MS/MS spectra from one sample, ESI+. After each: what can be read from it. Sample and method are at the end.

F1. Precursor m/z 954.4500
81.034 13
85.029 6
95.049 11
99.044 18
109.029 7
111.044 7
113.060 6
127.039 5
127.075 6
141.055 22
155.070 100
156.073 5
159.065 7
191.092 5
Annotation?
Small ions: 155.070 C8H11O3+, 141.055 C7H9O3+, 113.060 C6H9O2+, 109.029 C6H5O2+, 99.044 C5H7O2+, 85.029 C4H5O2+, 81.034 C5H5O+. tR 6.2 min.

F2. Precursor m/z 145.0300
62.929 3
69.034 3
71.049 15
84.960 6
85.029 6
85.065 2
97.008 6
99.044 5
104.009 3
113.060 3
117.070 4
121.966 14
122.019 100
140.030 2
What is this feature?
Small ions: 99.044 C5H7O2+, 85.029 C4H5O2+, 71.049 C4H7O+. tR 5.1 min.

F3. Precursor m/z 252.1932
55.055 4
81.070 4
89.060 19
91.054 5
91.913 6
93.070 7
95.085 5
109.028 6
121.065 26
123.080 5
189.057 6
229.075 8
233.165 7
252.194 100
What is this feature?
Ion formula C13H27NNaO2+; adduct and structure open. Another ion of the same compound would help confirm this. tR 4.4 min.

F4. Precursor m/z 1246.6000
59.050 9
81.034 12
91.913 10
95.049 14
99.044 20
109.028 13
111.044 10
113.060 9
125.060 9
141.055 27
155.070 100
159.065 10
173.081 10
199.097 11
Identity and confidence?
Small ions: 173.081 C8H13O4+, 159.065 C7H11O4+, 155.070 C8H11O3+, 141.055 C7H9O3+, 125.060 C7H9O2+, 113.060 C6H9O2+, 111.044 C6H7O2+, 109.028 C6H5O2+, 99.044 C5H7O2+, 95.049 C6H7O+, 81.034 C5H5O+, 59.050 C3H7O+. tR 5.1 min.

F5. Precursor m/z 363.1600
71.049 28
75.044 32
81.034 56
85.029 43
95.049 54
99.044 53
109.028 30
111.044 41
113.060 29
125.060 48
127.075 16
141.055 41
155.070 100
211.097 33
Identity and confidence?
Candidate ion formulas, none certain: C23H23O4+ (97% of fragment height). Small ions: 155.070 C8H11O3+, 141.055 C7H9O3+, 127.075 C7H11O2+, 125.060 C7H9O2+, 113.060 C6H9O2+, 111.044 C6H7O2+, 109.028 C6H5O2+, 99.044 C5H7O2+, 95.049 C6H7O+, 85.029 C4H5O2+, 81.034 C5H5O+, 75.044 C3H7O2+, 71.049 C4H7O+. tR 5.5 min.

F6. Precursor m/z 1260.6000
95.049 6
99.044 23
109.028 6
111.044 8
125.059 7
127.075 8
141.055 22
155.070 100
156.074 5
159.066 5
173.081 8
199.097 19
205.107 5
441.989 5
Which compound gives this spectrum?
Small ions: 155.070 C8H11O3+, 141.055 C7H9O3+, 127.075 C7H11O2+, 111.044 C6H7O2+, 109.028 C6H5O2+, 99.044 C5H7O2+, 95.049 C6H7O+. tR 6.3 min.

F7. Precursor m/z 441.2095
59.050 14 C3H7O+
80.898 3
87.044 3 C4H7O2+
89.060 12 C4H9O2+
99.081 3 C6H11O+
102.068 3
117.905 2
133.086 3 C6H13O3+
164.067 2
166.825 3
359.950 3
441.209 100 precursor
What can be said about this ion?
[M+Na]+ of C20H34O9, probably (AA-BD)2 linear, O=C(O)CCCCC(=O)OCCCCOC(=O)CCCCC(=O)OCCCCO. Another ion of the same compound would help confirm this. tR 4.3 min.

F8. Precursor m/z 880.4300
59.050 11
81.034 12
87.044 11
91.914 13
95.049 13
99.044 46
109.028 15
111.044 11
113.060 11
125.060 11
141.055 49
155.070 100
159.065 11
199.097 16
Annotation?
Small ions: 155.070 C8H11O3+, 141.055 C7H9O3+, 125.060 C7H9O2+, 113.060 C6H9O2+, 111.044 C6H7O2+, 109.028 C6H5O2+, 99.044 C5H7O2+, 87.044 C4H7O2+, 81.034 C5H5O+, 59.050 C3H7O+. tR 5.1 min.

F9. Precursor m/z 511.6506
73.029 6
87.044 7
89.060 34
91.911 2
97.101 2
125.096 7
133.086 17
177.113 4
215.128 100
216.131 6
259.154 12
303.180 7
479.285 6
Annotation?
Small ions: 133.086 C6H13O3+, 125.096 C8H13O+, 89.060 C4H9O2+, 87.044 C4H7O2+, 73.029 C3H5O2+. Often a marker: 133.086 (polyethylene glycol unit), 89.060 (polyethylene glycol unit); isomers are possible. tR 4.0 min.

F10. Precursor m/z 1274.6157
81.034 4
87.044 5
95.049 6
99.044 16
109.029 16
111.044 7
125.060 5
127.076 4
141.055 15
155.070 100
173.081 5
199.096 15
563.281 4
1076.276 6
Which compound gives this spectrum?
Small ions: 155.070 C8H11O3+, 141.055 C7H9O3+, 109.029 C6H5O2+, 99.044 C5H7O2+, 95.049 C6H7O+, 87.044 C4H7O2+. tR 6.2 min.

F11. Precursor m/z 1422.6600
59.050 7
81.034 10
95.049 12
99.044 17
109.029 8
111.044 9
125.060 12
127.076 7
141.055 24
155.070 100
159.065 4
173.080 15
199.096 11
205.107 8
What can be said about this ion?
Small ions: 155.070 C8H11O3+, 141.055 C7H9O3+, 127.076 C7H11O2+, 125.060 C7H9O2+, 111.044 C6H7O2+, 109.029 C6H5O2+, 99.044 C5H7O2+, 95.049 C6H7O+, 81.034 C5H5O+, 59.050 C3H7O+. tR 5.1 min.

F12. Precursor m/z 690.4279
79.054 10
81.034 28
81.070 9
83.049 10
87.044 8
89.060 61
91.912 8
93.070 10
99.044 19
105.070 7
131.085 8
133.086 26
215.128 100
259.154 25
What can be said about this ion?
Candidate ion formulas, none certain: C31H64NO15+ (96% of fragment height). Small ions: 133.086 C6H13O3+, 131.085 C10H11+, 105.070 C8H9+, 99.044 C5H7O2+, 93.070 C7H9+, 89.060 C4H9O2+, 87.044 C4H7O2+, 83.049 C5H7O+, 81.070 C6H9+, 81.034 C5H5O+, 79.054 C6H7+. Often a marker: 133.086 (polyethylene glycol unit), 89.060 (polyethylene glycol unit); isomers are possible. tR 4.2 min.

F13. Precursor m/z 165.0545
67.055 16 C5H7+ (loss of C4H2O3)
79.054 19 C6H7+ (loss of C3H2O3)
81.070 30 C6H9+ (loss of C3O3)
91.054 27 C7H7+ (loss of C2H2O3)
95.049 17 C6H7O+ (loss of C3H2O2)
95.086 20
105.034 48 C7H5O+ (loss of C2H4O2)
109.065 36 C7H9O+ (loss of C2O2)
109.101 23
119.049 14 C8H7O+ (loss of CH2O2)
133.029 13 C8H5O2+ (loss of CH4O)
137.060 79 C8H9O2+ (loss of CO)
142.967 92
165.055 100 precursor
What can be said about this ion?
Ion formula C9H9O3+; adduct and structure open. tR 5.3 min.

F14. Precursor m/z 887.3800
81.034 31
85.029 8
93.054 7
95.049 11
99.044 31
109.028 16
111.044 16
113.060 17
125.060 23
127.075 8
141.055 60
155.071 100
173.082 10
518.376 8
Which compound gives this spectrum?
Small ions: 155.071 C8H11O3+, 141.055 C7H9O3+, 127.075 C7H11O2+, 125.060 C7H9O2+, 113.060 C6H9O2+, 111.044 C6H7O2+, 109.028 C6H5O2+, 95.049 C6H7O+, 93.054 C3H9O3+, 85.029 C4H5O2+, 81.034 C5H5O+. tR 5.1 min.

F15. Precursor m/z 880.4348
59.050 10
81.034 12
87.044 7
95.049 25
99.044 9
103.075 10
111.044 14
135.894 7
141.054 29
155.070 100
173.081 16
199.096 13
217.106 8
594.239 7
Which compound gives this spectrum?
Small ions: 155.070 C8H11O3+, 111.044 C6H7O2+, 95.049 C6H7O+, 87.044 C4H7O2+, 81.034 C5H5O+, 59.050 C3H7O+. tR 5.8 min.

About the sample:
Source: Homo sapiens
Instrument: Q Exactive
Study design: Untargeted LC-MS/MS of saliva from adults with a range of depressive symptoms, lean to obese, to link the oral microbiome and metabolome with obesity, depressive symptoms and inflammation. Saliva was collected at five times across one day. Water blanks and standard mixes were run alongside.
Extract: 80% methanol
Material: saliva
Time: waking
Title: SEED - Saliva Dataset
Keywords: saliva, human, SEED
